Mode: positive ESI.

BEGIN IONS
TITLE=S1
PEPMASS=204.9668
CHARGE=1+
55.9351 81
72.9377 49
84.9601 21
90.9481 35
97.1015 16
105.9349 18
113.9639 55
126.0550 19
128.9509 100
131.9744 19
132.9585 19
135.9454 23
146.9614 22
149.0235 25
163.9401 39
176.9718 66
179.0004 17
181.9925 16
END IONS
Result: Likely inorganic or metal-containing ion. Estimated probability 0.80. Elutes at 6.7 min.

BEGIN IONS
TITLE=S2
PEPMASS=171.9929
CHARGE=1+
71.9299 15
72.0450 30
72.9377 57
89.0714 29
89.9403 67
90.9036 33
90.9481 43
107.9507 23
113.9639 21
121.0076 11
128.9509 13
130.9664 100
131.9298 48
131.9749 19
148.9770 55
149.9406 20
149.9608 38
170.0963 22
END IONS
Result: Likely inorganic or metal-containing ion. Estimated probability 0.80. Elutes at 6.7 min.

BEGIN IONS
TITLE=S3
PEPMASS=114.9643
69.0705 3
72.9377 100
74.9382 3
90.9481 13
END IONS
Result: Likely inorganic or metal-containing ion. Estimated probability 0.80. Elutes at 6.7 min.

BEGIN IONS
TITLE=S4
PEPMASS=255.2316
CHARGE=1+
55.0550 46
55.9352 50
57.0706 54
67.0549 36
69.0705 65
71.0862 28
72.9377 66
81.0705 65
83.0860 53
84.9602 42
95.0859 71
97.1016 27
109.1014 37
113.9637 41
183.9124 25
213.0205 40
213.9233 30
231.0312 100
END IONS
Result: Composition C16H31O2+; not identified further. Elutes at 6.6 min.

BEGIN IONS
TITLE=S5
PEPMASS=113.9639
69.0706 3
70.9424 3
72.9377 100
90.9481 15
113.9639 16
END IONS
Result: Likely inorganic or metal-containing ion. Estimated probability 0.80. Elutes at 6.7 min.

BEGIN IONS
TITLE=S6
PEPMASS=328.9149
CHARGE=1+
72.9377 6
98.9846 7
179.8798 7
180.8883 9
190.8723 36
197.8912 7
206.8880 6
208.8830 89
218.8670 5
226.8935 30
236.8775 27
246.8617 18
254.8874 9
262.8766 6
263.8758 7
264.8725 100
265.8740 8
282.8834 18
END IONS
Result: Likely inorganic or metal-containing ion. Estimated probability 0.80. Elutes at 6.7 min.

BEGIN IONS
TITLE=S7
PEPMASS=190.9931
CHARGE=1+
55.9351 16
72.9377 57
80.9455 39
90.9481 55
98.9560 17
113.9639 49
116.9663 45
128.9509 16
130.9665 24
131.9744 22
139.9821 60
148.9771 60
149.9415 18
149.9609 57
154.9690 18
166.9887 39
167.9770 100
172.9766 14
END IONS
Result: Likely inorganic or metal-containing ion. Estimated probability 0.80. Elutes at 6.7 min.

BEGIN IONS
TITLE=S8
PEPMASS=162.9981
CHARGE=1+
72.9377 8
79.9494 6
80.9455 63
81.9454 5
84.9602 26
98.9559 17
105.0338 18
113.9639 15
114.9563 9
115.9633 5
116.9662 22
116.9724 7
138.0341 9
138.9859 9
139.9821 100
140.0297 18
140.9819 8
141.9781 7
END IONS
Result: Likely inorganic or metal-containing ion. Estimated probability 0.80. Elutes at 6.7 min.

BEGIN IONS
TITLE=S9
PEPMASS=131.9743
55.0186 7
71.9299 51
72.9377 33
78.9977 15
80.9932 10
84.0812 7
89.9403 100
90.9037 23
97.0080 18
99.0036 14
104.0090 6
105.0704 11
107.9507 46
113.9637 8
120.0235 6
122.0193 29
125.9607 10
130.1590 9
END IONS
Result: Likely inorganic or metal-containing ion. Estimated probability 0.80. Elutes at 6.7 min.

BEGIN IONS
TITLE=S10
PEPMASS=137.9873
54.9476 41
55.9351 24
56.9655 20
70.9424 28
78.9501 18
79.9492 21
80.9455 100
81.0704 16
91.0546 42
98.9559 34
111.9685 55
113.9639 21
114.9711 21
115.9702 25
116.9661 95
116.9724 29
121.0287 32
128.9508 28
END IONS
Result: Likely inorganic or metal-containing ion. Estimated probability 0.80. Elutes at 6.7 min.

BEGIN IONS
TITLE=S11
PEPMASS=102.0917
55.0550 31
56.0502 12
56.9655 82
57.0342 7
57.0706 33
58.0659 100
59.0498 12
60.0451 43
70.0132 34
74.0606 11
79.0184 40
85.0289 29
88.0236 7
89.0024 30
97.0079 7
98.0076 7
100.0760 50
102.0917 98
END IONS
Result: Composition C5H12NO+; not identified further. Elutes at 6.7 min.

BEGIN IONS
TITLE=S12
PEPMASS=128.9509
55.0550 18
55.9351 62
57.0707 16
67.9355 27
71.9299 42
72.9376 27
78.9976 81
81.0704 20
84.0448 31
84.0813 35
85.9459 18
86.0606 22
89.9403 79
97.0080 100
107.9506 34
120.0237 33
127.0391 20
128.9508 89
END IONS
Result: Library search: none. Formula: undetermined. Losses from the precursor: HNCO to 85.9459. Elutes at 6.7 min.

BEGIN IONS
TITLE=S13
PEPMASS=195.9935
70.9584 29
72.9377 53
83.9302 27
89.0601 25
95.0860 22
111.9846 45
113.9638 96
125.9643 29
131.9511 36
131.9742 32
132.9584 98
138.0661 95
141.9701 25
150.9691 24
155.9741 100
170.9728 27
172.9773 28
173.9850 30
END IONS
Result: Likely inorganic or metal-containing ion. Estimated probability 0.80. Elutes at 6.7 min.

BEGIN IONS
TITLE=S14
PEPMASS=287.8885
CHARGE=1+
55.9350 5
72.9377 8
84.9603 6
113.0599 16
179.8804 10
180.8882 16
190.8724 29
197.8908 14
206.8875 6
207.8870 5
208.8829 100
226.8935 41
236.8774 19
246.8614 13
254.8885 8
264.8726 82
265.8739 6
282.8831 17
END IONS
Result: Likely inorganic or metal-containing ion. Estimated probability 0.80. Elutes at 6.7 min.

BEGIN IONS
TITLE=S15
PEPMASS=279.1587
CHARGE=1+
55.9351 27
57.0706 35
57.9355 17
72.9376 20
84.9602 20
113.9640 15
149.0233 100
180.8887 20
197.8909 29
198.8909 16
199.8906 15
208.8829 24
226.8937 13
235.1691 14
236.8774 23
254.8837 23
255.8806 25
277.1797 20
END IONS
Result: Likely formula C16H22O4 ([M+H]+, ion C16H23O4+). Much of the strong signal is not assigned to this ion. Elutes at 6.7 min.

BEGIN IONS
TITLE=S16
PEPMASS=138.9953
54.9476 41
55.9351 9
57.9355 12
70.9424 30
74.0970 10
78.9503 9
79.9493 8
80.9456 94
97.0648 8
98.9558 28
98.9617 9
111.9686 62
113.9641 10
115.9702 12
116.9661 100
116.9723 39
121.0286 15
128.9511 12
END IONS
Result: Likely inorganic or metal-containing ion. Estimated probability 0.80. Elutes at 6.7 min.

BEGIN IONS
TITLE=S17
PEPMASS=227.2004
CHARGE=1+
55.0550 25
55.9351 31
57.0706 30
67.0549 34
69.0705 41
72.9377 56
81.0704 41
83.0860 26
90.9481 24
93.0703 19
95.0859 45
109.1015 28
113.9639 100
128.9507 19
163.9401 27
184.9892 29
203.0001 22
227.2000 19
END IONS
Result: Likely formula C14H26O2 ([M+H]+, ion C14H27O2+). Much of the strong signal is not assigned to this ion. Elutes at 6.7 min.

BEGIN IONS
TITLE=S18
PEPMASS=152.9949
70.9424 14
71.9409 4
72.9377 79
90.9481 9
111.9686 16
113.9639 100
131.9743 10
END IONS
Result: Likely inorganic or metal-containing ion. Estimated probability 0.80. Elutes at 6.7 min.

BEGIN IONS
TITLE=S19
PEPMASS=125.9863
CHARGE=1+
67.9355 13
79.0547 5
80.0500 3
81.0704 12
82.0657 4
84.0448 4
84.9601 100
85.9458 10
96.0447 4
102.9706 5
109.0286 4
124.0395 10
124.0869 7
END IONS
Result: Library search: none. Formula: undetermined. Elutes at 6.7 min.

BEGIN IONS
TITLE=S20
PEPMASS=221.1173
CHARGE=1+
55.0550 33 C4H7+
55.9352 62
57.0706 75 C4H9+
67.0548 42 C5H7+
72.9377 48
81.0704 48 C6H9+
84.9602 37
91.0545 43 C7H7+
95.0859 47 C7H11+
109.1014 34 C8H13+
113.9639 62
128.9509 40
161.0960 79 C11H13O+ loss of C2H4O2
165.0546 45 C9H9O3+ loss of C4H8
176.9825 33
196.9315 93
198.9280 48
221.1164 100 C13H17O3+ precursor
END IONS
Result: Tentative composition C13H17O3+. This spectrum alone may not be enough to confirm it. Estimated probability 0.83. Elutes at 6.7 min.

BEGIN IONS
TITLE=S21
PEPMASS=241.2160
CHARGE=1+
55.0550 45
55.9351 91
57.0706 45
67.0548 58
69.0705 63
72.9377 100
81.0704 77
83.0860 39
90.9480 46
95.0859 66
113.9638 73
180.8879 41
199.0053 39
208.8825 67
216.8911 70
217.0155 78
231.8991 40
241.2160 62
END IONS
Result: Likely formula C15H28O2 ([M+H]+, ion C15H29O2+). Much of the strong signal is not assigned to this ion. Elutes at 6.7 min.

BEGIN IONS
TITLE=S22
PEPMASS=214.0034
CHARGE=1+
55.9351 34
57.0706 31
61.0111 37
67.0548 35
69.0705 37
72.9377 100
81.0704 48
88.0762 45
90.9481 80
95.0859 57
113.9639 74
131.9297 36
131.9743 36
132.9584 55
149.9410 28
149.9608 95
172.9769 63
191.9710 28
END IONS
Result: Reads as iron adduct ion (FeC6H10N2O3+). Estimated probability 0.84. Elutes at 6.7 min.

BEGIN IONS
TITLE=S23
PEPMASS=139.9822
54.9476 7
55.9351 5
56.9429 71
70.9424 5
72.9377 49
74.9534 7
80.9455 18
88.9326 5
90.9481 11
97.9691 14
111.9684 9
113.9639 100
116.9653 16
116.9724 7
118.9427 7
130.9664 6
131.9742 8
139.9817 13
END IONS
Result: Likely inorganic or metal-containing ion. Estimated probability 0.80. Elutes at 6.7 min.

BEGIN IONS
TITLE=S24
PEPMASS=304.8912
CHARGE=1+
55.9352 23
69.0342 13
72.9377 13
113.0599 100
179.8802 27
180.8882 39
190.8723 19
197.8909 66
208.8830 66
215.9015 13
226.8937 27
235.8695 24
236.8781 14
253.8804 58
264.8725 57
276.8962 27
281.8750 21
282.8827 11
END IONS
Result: Likely inorganic or metal-containing ion. Estimated probability 0.80. Elutes at 6.7 min.

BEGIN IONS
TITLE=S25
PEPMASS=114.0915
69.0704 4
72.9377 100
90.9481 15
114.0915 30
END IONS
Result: Tentative composition C6H12NO+. Much of the strong signal is not assigned to this ion. Elutes at 6.7 min.

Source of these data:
Acquired on: Q Exactive
Run type: blank
Method: C8 column, positive mode, Q Exactive
Title: Carnitine Heart Slices Positive Mode 452019
Tags: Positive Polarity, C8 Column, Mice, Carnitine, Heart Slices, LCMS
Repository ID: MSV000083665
